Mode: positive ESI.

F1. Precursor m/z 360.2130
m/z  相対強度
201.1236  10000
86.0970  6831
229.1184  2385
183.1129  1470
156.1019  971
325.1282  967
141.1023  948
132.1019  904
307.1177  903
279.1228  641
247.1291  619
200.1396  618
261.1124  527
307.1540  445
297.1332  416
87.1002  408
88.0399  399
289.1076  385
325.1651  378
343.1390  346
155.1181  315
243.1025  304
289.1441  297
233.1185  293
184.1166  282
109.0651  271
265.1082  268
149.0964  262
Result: [M+H]+ of C16H29N3O6; a weak lead is Asp-Leu-Ile, CCC(C)C(NC(=O)C(CC(C)C)NC(=O)C(N)CC(=O)O)C(=O)O or something close to it. Likely class: Polypeptides. (p = 0.51). Elutes at 4.2 min.
Peak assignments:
m/z 247.1291 C10H19N2O5+
m/z 229.1184 C10H17N2O4+
m/z 201.1236 C9H17N2O3+
m/z 200.1396 C9H18N3O2+
m/z 183.1129 C9H15N2O2+
m/z 156.1019 C8H14NO2+
m/z 141.1023 C7H13N2O+
m/z 132.1019 C6H14NO2+
m/z 86.0970 C5H12N+
Ranked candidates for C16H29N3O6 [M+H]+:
Asp-Ile-Ile, CCC(C)C(NC(=O)C(NC(=O)C(N)CC(=O)O)C(C)CC)C(=O)O (11%)
Asp-Leu-Ile, CCC(C)C(NC(=O)C(CC(C)C)NC(=O)C(N)CC(=O)O)C(=O)O (8%)
Asp-Leu-Leu, CC(C)CC(NC(=O)C(CC(C)C)NC(=O)C(N)CC(=O)O)C(=O)O (7%)
Asp-Ile-Leu, CCC(C)C(NC(=O)C(N)CC(=O)O)C(=O)NC(CC(C)C)C(=O)O (7%)
something else (67%)

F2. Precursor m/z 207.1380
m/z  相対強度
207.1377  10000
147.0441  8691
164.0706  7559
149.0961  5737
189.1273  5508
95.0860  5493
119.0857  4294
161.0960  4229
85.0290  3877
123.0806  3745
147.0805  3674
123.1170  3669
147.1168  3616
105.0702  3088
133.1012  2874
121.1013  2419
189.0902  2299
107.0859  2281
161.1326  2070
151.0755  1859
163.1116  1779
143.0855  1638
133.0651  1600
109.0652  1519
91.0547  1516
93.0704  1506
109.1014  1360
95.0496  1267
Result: The ion is C13H19O2+. (p = 1.00). Elutes at 4.2 min.
Peak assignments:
m/z 207.1377 C13H19O2+ (precursor)
m/z 189.1273 C13H17O+
m/z 163.1116 C11H15O+
m/z 161.1326 C12H17+
m/z 161.0960 C11H13O+
m/z 151.0755 C9H11O2+
m/z 149.0961 C10H13O+
m/z 147.1168 C11H15+
m/z 147.0805 C10H11O+
m/z 143.0855 C11H11+
m/z 133.0651 C9H9O+
m/z 123.1170 C9H15+
m/z 119.0857 C9H11+
m/z 109.1014 C8H13+
m/z 109.0652 C7H9O+
m/z 107.0859 C8H11+
m/z 105.0702 C8H9+
m/z 95.0860 C7H11+
m/z 95.0496 C6H7O+
m/z 93.0704 C7H9+
m/z 91.0547 C7H7+
m/z 85.0290 C4H5O2+

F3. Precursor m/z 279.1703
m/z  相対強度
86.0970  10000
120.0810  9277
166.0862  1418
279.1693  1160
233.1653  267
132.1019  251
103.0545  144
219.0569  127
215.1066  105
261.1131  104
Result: [M+H]+ of C15H22N2O3; a weak lead is H-Leu-Phe-OH, CC(C)CC(N)C(=O)NC(Cc1ccccc1)C(=O)O or something close to it. Likely class: Carboxylic acids and derivatives. (p = 0.53). Elutes at 4.2 min.
Peak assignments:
m/z 279.1693 C15H23N2O3+ (precursor)
m/z 166.0862 C9H12NO2+
m/z 120.0810 C8H10N+
m/z 86.0970 C5H12N+
Ranked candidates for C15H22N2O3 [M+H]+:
H-Leu-Phe-OH, CC(C)CC(N)C(=O)NC(Cc1ccccc1)C(=O)O (53%)
H-Ile-Phe, CCC(C)C(N)C(=O)NC(Cc1ccccc1)C(=O)O (6%)
something else (41%)

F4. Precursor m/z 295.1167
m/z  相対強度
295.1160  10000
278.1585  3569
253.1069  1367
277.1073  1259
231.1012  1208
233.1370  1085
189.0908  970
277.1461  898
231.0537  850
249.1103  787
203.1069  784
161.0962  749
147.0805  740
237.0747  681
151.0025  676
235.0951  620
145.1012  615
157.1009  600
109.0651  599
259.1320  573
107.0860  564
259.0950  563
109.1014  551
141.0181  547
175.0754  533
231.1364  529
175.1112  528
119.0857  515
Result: Precursor loses H2O to 277.1073, C2H2O to 253.1069, C2H4O2 to 235.0951, CH2O2 + H2O to 231.1012. Fragments with one fitting formula: 119.0857 C9H11+, 109.1014 C8H13+, 109.0651 C7H9O+, 107.0860 C8H11+. Elutes at 4.3 min.

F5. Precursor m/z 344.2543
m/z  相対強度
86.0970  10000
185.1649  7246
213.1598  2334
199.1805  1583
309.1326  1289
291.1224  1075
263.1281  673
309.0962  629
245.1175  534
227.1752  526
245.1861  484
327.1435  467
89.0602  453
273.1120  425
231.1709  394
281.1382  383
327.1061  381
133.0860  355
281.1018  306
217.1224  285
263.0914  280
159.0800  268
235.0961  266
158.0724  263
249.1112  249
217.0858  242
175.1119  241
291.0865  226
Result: [M+H]+ of C17H33N3O4; a weak lead is Val-Leu-Ile, CCC(C)C(NC(=O)C(CC(C)C)NC(=O)C(N)C(C)C)C(=O)O or something close to it. Likely class: Polypeptides. (p = 0.50). Elutes at 4.3 min.
Peak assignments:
m/z 245.1861 C12H25N2O3+
m/z 227.1752 C12H23N2O2+
m/z 213.1598 C11H21N2O2+
m/z 199.1805 C11H23N2O+
m/z 185.1649 C10H21N2O+
m/z 86.0970 C5H12N+

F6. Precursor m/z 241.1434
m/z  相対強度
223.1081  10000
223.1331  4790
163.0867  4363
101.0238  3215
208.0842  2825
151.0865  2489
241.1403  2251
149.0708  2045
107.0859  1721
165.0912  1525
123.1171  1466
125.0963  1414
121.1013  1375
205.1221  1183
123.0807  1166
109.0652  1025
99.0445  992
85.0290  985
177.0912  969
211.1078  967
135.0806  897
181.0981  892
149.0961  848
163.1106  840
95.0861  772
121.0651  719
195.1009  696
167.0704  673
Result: Likely formula C13H20O4 ([M+H]+, ion C13H21O4+). Much of the strong signal is not assigned to this ion. Elutes at 4.3 min.

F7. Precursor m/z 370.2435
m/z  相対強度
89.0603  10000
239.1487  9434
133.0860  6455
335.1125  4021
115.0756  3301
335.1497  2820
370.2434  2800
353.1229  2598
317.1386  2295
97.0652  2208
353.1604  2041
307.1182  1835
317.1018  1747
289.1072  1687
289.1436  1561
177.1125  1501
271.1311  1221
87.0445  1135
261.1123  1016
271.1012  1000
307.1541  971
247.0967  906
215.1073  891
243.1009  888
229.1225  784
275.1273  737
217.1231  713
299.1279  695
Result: Likely formula C16H32O8 ([M+NH4]+, ion C16H36NO8+). (p = 0.88). Elutes at 4.3 min.
Peak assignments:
m/z 370.2434 C16H36NO8+ (precursor)
m/z 239.1487 C10H23O6+
m/z 177.1125 C8H17O4+
m/z 115.0756 C6H11O2+
m/z 97.0652 C6H9O+
m/z 89.0603 C4H9O2+
m/z 87.0445 C4H7O2+

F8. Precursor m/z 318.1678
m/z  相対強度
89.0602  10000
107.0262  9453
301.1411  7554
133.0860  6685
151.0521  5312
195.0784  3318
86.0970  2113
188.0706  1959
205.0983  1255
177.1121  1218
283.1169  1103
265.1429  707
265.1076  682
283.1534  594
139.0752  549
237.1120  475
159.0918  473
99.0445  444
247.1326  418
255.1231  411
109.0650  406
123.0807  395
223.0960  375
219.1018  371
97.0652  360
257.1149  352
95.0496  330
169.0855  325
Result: Best ion formula, uncertain: C12H29ClNO6+. (p = 0.84). Elutes at 4.4 min.
Peak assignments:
m/z 301.1411 C12H26ClO6+
m/z 151.0521 C6H12ClO2+
m/z 139.0752 C8H11O2+
m/z 109.0650 C7H9O+
m/z 107.0262 C4H8ClO+
m/z 99.0445 C5H7O2+
m/z 89.0602 C4H9O2+

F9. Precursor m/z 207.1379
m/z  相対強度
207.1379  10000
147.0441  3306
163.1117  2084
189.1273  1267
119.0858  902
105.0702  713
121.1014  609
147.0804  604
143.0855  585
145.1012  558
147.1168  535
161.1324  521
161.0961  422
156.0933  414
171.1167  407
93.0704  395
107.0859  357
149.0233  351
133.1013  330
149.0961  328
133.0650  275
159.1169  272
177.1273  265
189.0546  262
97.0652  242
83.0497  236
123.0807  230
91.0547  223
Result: The ion is C13H19O2+. (p = 1.00). Elutes at 4.4 min.
Peak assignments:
m/z 207.1379 C13H19O2+ (precursor)
m/z 189.1273 C13H17O+
m/z 177.1273 C12H17O+
m/z 171.1167 C13H15+
m/z 163.1117 C11H15O+
m/z 161.1324 C12H17+
m/z 161.0961 C11H13O+
m/z 159.1169 C12H15+
m/z 156.0933 C12H12+•
m/z 149.0961 C10H13O+
m/z 147.1168 C11H15+
m/z 147.0804 C10H11O+
m/z 143.0855 C11H11+
m/z 133.0650 C9H9O+
m/z 119.0858 C9H11+
m/z 107.0859 C8H11+
m/z 105.0702 C8H9+
m/z 97.0652 C6H9O+
m/z 93.0704 C7H9+
m/z 91.0547 C7H7+
m/z 83.0497 C5H7O+

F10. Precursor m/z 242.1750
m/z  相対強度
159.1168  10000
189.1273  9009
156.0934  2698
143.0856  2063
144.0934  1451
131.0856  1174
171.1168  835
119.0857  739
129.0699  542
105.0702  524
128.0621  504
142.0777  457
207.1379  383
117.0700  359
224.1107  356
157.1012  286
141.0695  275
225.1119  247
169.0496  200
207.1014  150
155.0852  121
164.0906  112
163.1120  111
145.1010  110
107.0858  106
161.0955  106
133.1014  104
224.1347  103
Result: Likely formula C13H20O3 ([M+NH4]+, ion C13H24NO3+). (p = 0.84). Elutes at 4.4 min.
Peak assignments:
m/z 189.1273 C13H17O+
m/z 171.1168 C13H15+
m/z 159.1168 C12H15+
m/z 156.0934 C12H12+•
m/z 144.0934 C11H12+•
m/z 143.0856 C11H11+
m/z 131.0856 C10H11+
m/z 129.0699 C10H9+
m/z 119.0857 C9H11+
m/z 105.0702 C8H9+
Ranked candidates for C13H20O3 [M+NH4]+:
2-[3,5-bis(2-hydroxyethyl)-4-methylphenyl]ethanol, Cc1c(CCO)cc(CCO)cc1CCO (23%)
something else (77%)

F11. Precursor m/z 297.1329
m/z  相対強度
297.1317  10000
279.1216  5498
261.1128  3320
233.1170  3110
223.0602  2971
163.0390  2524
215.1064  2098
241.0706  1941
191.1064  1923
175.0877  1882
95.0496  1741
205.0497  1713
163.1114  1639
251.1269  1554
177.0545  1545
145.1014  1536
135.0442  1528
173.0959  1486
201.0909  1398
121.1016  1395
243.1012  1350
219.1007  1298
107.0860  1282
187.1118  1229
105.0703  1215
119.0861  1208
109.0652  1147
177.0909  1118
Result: Precursor loses 2 H2O to 261.1128, CH2O2 to 251.1269, C4H8 to 241.0706, CH2O2 + H2O to 233.1170. Fragments with one fitting formula: 119.0861 C9H11+, 109.0652 C7H9O+, 107.0860 C8H11+, 105.0703 C8H9+, 95.0496 C6H7O+. Elutes at 4.4 min.

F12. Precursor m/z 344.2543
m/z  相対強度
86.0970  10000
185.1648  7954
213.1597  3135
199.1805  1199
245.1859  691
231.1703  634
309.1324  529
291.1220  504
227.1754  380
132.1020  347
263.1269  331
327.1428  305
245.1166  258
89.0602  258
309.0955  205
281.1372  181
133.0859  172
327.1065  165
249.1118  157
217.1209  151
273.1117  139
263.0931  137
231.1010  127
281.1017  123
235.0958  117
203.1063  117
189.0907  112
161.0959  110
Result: [M+H]+ of C17H33N3O4; a weak lead is Val-Leu-Ile, CCC(C)C(NC(=O)C(CC(C)C)NC(=O)C(N)C(C)C)C(=O)O or something close to it. Likely class: Polypeptides. (p = 0.51). Elutes at 4.4 min.
Peak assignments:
m/z 245.1859 C12H25N2O3+
m/z 231.1703 C11H23N2O3+
m/z 213.1597 C11H21N2O2+
m/z 199.1805 C11H23N2O+
m/z 185.1648 C10H21N2O+
m/z 86.0970 C5H12N+

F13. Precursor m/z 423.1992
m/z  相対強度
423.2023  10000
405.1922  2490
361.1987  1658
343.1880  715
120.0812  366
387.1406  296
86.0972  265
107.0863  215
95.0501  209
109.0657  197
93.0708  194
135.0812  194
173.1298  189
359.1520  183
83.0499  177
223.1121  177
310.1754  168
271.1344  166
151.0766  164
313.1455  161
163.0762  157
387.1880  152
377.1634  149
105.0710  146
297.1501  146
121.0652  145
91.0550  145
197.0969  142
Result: Fragments with one fitting formula: 121.0652 C8H9O+, 120.0812 C8H10N+. Elutes at 4.4 min.

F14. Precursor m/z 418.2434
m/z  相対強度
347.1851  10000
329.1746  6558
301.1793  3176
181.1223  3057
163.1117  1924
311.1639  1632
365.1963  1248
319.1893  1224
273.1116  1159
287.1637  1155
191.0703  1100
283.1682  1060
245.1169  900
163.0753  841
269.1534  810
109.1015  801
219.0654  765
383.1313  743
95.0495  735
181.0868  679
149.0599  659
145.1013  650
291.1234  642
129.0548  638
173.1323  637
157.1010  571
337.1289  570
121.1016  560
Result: Best ion formula, uncertain: C20H36NO8+. (p = 0.62). Elutes at 4.5 min.
Peak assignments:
m/z 365.1963 C20H29O6+
m/z 347.1851 C20H27O5+
m/z 329.1746 C20H25O4+
m/z 287.1637 C18H23O3+
m/z 269.1534 C18H21O2+
m/z 219.0654 C12H11O4+
m/z 191.0703 C11H11O3+
m/z 181.1223 C11H17O2+
m/z 181.0868 C10H13O3+
m/z 173.1323 C13H17+
m/z 163.1117 C11H15O+
m/z 163.0753 C10H11O2+
m/z 157.1010 C12H13+
m/z 149.0599 C9H9O2+
m/z 129.0548 C6H9O3+
m/z 109.1015 C8H13+
m/z 95.0495 C6H7O+

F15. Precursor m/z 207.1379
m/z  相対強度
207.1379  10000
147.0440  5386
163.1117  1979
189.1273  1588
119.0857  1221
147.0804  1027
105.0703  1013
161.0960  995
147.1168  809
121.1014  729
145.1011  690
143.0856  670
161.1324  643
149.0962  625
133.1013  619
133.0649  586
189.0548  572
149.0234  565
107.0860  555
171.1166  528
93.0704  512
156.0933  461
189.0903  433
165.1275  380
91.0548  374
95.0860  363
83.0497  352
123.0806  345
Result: The ion is C13H19O2+. (p = 1.00). Elutes at 4.5 min.
Peak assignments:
m/z 207.1379 C13H19O2+ (precursor)
m/z 189.1273 C13H17O+
m/z 171.1166 C13H15+
m/z 165.1275 C11H17O+
m/z 163.1117 C11H15O+
m/z 161.1324 C12H17+
m/z 161.0960 C11H13O+
m/z 149.0962 C10H13O+
m/z 147.1168 C11H15+
m/z 147.0804 C10H11O+
m/z 143.0856 C11H11+
m/z 133.0649 C9H9O+
m/z 119.0857 C9H11+
m/z 107.0860 C8H11+
m/z 105.0703 C8H9+
m/z 95.0860 C7H11+
m/z 93.0704 C7H9+
m/z 91.0548 C7H7+
m/z 83.0497 C5H7O+

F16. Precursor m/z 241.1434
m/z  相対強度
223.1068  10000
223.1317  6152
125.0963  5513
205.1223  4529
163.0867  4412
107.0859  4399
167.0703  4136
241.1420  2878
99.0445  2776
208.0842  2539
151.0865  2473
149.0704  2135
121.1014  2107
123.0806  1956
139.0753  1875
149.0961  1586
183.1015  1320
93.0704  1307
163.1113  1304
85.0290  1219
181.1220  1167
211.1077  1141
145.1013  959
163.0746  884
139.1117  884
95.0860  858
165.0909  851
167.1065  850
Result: Likely formula C13H20O4 ([M+H]+, ion C13H21O4+). (p = 0.78). Elutes at 4.5 min.
Peak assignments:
m/z 241.1420 C13H21O4+ (precursor)
m/z 205.1223 C13H17O2+
m/z 183.1015 C10H15O3+
m/z 181.1220 C11H17O2+
m/z 167.1065 C10H15O2+
m/z 167.0703 C9H11O3+
m/z 163.1113 C11H15O+
m/z 149.0961 C10H13O+
m/z 139.1117 C9H15O+
m/z 139.0753 C8H11O2+
m/z 125.0963 C8H13O+
m/z 107.0859 C8H11+
m/z 99.0445 C5H7O2+
m/z 95.0860 C7H11+
m/z 93.0704 C7H9+
m/z 85.0290 C4H5O2+

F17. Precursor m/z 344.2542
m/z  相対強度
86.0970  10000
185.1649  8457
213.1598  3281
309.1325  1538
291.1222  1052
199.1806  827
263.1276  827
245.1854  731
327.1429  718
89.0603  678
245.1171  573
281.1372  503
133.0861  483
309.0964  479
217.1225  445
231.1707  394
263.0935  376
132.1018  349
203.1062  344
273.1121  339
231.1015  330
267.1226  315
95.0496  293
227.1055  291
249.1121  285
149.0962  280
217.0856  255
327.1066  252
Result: [M+H]+ of C17H33N3O4; a weak lead is Val-Leu-Ile, CCC(C)C(NC(=O)C(CC(C)C)NC(=O)C(N)C(C)C)C(=O)O or something close to it. Likely class: Polypeptides. (p = 0.50). Elutes at 4.5 min.
Peak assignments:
m/z 213.1598 C11H21N2O2+
m/z 199.1806 C11H23N2O+
m/z 185.1649 C10H21N2O+
m/z 86.0970 C5H12N+

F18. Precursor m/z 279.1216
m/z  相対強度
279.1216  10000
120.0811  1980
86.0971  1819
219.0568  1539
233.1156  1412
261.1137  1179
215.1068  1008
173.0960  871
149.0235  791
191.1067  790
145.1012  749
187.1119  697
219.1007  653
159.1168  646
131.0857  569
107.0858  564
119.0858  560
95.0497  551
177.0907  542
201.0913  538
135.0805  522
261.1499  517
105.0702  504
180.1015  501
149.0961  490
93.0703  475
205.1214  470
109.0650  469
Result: Precursor loses CH2O2 to 233.1156, C2H4O2 to 219.1007, CH2O2 + H2O to 215.1068, C2H2O3 to 205.1214. Fragments with one fitting formula: 173.0960 C12H13O+, 159.1168 C12H15+, 149.0961 C10H13O+, 131.0857 C10H11+, 120.0811 C8H10N+, 119.0858 C9H11+, 109.0650 C7H9O+, 107.0858 C8H11+, 105.0702 C8H9+, 95.0497 C6H7O+, 93.0703 C7H9+. Elutes at 4.5 min.

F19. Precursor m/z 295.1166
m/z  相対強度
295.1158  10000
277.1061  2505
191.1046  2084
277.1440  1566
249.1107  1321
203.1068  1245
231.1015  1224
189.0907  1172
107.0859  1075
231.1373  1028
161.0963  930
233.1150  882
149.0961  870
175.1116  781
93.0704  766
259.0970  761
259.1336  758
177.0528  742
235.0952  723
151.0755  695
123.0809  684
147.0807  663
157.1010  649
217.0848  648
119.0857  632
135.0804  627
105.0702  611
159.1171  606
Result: Best ion formula, uncertain: C13H20NaO6+. (p = 0.76). Elutes at 4.5 min.
Peak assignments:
m/z 295.1158 C13H20NaO6+ (precursor)
m/z 249.1107 C12H18NaO4+
m/z 235.0952 C11H16NaO4+
m/z 233.1150 C12H18NaO3+
m/z 217.0848 C11H14NaO3+
m/z 203.1068 C13H15O2+
m/z 191.1046 C10H16NaO2+
m/z 189.0907 C12H13O2+
m/z 177.0528 C8H10NaO3+
m/z 175.1116 C12H15O+
m/z 161.0963 C11H13O+
m/z 159.1171 C12H15+
m/z 157.1010 C12H13+
m/z 151.0755 C9H11O2+
m/z 149.0961 C10H13O+
m/z 147.0807 C10H11O+
m/z 119.0857 C9H11+
m/z 107.0859 C8H11+
m/z 105.0702 C8H9+
m/z 93.0704 C7H9+

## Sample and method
Source given for the study: environmental samples
Acquired on: Q Exactive
Run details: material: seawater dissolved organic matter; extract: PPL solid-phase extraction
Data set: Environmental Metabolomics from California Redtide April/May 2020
